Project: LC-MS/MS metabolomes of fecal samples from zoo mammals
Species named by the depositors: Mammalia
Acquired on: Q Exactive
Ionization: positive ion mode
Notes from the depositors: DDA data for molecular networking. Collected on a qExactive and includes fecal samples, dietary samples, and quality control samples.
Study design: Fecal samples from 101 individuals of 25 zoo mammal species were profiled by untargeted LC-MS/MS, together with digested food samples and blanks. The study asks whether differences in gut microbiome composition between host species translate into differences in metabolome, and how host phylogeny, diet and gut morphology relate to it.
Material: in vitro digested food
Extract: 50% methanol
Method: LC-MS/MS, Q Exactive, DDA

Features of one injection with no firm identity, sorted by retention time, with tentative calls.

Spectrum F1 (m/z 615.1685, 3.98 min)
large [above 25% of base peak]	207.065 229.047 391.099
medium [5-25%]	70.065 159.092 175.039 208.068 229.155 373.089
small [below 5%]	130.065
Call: Low-mass fragments fit 159.092 C10H11N2+, 70.065 C4H8N+.

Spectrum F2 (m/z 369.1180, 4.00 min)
large [above 25% of base peak]	175.039 [C10H7O3+] 207.065 [C11H11O4+] 327.078
medium [5-25%]	69.034 [C4H5O+] 127.039 [C6H7O3+]
small [below 5%]	73.070 147.044 328.079
Call: Tentatively Sinapoylhexoside, COc1cc(C=CC(=O)OC2OC(CO)C(O)C(O)C2O)cc(OC)c1O or a related isomer (C17H22O10, [M+H-H2O]+). Likely class: Cinnamic acids and derivatives.
Chance of each structure for C17H22O10 [M+H-H2O]+: Sinapoylhexoside, COc1cc(C=CC(=O)OC2OC(CO)C(O)C(O)C2O)cc(OC)c1O (0.27); COc1cc(C=CC(=O)OC(C=O)C(O)C(O)C(O)CO)cc(OC)c1O (0.07); COc1cc(C=CC(=O)OC2C(O)OC(CO)C(O)C2O)cc(OC)c1O (in silico) (0.03); something else (0.63)

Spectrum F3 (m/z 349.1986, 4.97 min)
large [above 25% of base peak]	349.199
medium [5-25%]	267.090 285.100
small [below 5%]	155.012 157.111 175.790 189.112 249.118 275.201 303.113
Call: The ion is C18H30NaO5+. A better scan would help confirm this.

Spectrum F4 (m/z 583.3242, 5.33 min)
large [above 25% of base peak]	155.010 [C3H8O5P+] 341.305 [C21H41O3+]
medium [5-25%]	57.070 [C4H9+] 71.086 [C5H11+] 81.070 [C6H9+] 85.101 [C6H13+] 95.086 [C7H11+] 97.101 [C7H13+] 98.984 [H4O4P+] 109.102 [C8H13+]
Call: Tentatively the lipid LPI 18:0 (C27H53O12P, [M+H-H2O]+).

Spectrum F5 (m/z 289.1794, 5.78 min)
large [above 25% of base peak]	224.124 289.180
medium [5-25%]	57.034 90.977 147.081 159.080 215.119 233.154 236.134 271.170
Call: The ion is C18H25O3+.

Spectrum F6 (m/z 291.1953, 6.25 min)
large [above 25% of base peak]	85.065 [C5H9O+] 109.101 [C8H13+] 145.101 [C11H13+] 147.081 [C10H11O+] 163.112 [C11H15O+] 249.232 273.184 [C18H25O2+ loss of H2O] 291.197 [C18H27O3+ (precursor)]
medium [5-25%]	81.070 [C6H9+] 245.189 [C17H25O+ loss of CH2O2]
Call: The ion is C18H27O3+.

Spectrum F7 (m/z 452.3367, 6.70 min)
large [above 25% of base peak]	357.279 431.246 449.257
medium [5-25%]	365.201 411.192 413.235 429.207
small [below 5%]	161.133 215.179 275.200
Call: C26H46NO5+; most likely C26H42O5 as [M+NH4]+. No structure assigned. Much of the strong signal is not assigned to this ion.

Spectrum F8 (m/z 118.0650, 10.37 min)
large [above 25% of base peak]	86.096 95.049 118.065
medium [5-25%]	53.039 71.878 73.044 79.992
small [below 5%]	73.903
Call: Tentative composition C8H8N+. The call may need more than this one scan.

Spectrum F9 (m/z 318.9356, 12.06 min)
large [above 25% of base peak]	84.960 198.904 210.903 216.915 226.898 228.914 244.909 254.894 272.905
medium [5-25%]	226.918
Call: Reads as inorganic or metal-containing ion.
